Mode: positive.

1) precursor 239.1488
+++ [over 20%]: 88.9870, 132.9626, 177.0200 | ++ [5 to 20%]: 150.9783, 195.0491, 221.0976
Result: The ion is C10H23O6+. A better scan would help confirm this. Much of the strong signal is not assigned to this ion. It comes off at 232 s.

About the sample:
Species: Homo sapiens
MS platform: LTQ Orbitrap Velos
Preparation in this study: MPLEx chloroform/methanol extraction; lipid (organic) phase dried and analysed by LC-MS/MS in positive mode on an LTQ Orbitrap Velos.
Time: 0 hours
Treatment: MERS-CoV delta4b mutant infection
Method: lipidomics, positive mode
Material: Calu-3 2B4 cells
Dataset: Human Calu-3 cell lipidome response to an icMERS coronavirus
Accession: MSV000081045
